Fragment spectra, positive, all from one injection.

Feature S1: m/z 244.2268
55.055	12	C4H7+ (loss of C10H23NO2)
56.965	15
57.070	60	C4H9+ (loss of C10H21NO2)
58.066	128	C3H8N+ (loss of C11H22O2)
67.055	12	C5H7+ (loss of C9H23NO2)
69.070	20	C5H9+ (loss of C9H21NO2)
71.086	21	C5H11+ (loss of C9H19NO2)
81.070	30	C6H9+ (loss of C8H21NO2)
83.086	12	C6H11+ (loss of C8H19NO2)
85.065	15	C5H9O+ (loss of C9H21NO)
85.101	24	C6H13+ (loss of C8H17NO2)
86.097	55	C5H12N+ (loss of C9H18O2)
93.070	12	C7H9+ (loss of C7H21NO2)
95.086	26	C7H11+ (loss of C7H19NO2)
104.071	242	C4H10NO2+ (loss of C10H20)
198.149	12
224.135	17
244.227	999	C14H30NO2+ precursor
Annotation: Likely formula C14H29NO2 ([M+H]+, ion C14H30NO2+). Class: Carboxylic acids and derivatives. Confidence 0.77. Elutes at 269 s.
Possible structures for C14H29NO2 [M+H]+ (probability): carboxymethyl-decyl-dimethylazanium, CCCCCCCCCC[N+](C)(C)CC(=O)[O-] 17% | CCCCCCCCC(C)NC(CC)C(=O)O (in silico) 3% | not listed 80%

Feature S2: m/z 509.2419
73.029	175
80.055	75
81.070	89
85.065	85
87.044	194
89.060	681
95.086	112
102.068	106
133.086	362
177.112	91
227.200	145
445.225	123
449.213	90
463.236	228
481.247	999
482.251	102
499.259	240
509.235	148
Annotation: Losses from the precursor: CO to 481.247, CH2O2 to 463.236, CH2O2 + H2O to 445.225. Low-mass fragments fit 95.086 C7H11+, 89.060 C4H9O2+, 87.044 C4H7O2+, 85.065 C5H9O+, 81.070 C6H9+, 73.029 C3H5O2+. Possible markers: 89.060 (polyethylene glycol unit). Ranked ion formulas (unconfirmed): C23H41O10S+ (83% of fragment height). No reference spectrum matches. Elutes at 265 s.

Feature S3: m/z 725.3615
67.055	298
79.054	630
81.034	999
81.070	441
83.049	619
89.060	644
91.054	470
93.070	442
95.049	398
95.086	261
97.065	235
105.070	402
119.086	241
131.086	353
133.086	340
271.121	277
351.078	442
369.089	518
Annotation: Low-mass fragments fit 131.086 C10H11+, 119.086 C9H11+, 105.070 C8H9+, 97.065 C6H9O+, 95.086 C7H11+, 95.049 C6H7O+, 93.070 C7H9+, 91.054 C7H7+, 89.060 C4H9O2+, 83.049 C5H7O+, 81.070 C6H9+, 81.034 C5H5O+, 79.054 C6H7+, 67.055 C5H7+. Possible markers: 91.054 (benzyl or tropylium), 89.060 (polyethylene glycol unit). Ranked ion formulas (unconfirmed): C33H57O17+ (96% of fragment height). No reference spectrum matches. Elutes at 281 s.

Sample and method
Sample origin: Homo sapiens
Instrument: Q Exactive
Study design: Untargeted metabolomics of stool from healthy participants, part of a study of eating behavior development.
Sample metadata: extract: ethanol-water (9:1); clinical group: healthy; method: C18 RP-UHPLC, Q Exactive, positive mode; material: stool
Title: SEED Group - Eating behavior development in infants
Tags: Metabolomics
Repository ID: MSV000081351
